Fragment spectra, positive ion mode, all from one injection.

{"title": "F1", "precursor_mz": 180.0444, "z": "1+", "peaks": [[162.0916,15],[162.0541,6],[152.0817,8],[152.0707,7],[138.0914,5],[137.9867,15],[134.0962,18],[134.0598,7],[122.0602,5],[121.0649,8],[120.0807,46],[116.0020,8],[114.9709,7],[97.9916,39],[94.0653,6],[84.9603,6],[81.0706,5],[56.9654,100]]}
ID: Reads as calcium adduct ion (CaC6H10N3O+). RT = 202 s

{"title": "F2", "precursor_mz": 432.2807, "z": "1+", "peaks": [[415.2541,26,"C18H39O10+"],[237.9775,3],[228.0174,4],[221.1385,4,"C10H21O5+ (*CCOCCOCCOCCOCCO)"],[177.1119,14,"C8H17O4+ (*CCOCCOCCOCCO)"],[133.0859,67,"C6H13O3+ (*CCOCCOCCO)"],[89.0601,100,"C4H9O2+ (*CCOCCO)"],[87.0441,4],[85.8963,3],[54.0858,4]]}
ID: Likely Nonaethylene glycol, OCCOCCOCCOCCOCCOCCOCCOCCOCCO (C18H38O10, [M+NH4]+). Likely class: Organooxygen compounds. RT = 203 s.
Structure candidates for C18H38O10 [M+NH4]+, most likely first: Nonaethylene glycol, OCCOCCOCCOCCOCCOCCOCCOCCOCCO 88% | something else 12%

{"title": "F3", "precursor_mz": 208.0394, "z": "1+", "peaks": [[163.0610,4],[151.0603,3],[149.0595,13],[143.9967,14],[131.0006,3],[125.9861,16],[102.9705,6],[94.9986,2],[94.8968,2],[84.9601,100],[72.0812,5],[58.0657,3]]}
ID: Likely inorganic or metal-containing ion. RT = 203 s

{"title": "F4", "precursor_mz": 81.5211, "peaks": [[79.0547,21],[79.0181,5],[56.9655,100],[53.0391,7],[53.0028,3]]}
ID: Unassigned. RT = 207 s

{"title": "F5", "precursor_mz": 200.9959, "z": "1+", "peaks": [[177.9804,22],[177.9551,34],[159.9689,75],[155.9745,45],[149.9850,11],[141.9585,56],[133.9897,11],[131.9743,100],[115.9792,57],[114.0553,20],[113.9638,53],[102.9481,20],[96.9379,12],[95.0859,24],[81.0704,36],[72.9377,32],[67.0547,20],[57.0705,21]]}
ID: Likely inorganic or metal-containing ion. RT = 208 s

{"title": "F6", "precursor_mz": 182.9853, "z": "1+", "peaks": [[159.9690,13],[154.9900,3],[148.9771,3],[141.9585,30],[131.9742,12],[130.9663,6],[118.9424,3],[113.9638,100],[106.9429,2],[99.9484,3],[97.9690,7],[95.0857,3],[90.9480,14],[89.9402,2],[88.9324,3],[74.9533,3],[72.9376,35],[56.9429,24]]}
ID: Likely inorganic or metal-containing ion. RT = 209 s

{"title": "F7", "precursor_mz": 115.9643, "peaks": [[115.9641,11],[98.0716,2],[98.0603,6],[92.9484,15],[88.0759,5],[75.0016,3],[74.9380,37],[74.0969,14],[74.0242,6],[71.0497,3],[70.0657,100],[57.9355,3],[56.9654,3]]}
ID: No annotation. RT = 209 s

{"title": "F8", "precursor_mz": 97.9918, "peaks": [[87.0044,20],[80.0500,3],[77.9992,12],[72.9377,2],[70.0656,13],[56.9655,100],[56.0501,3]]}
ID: Likely inorganic or metal-containing ion. This scan alone may not settle the call. RT = 210 s

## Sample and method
Instrument: Q Exactive Plus
Run type: blank
Data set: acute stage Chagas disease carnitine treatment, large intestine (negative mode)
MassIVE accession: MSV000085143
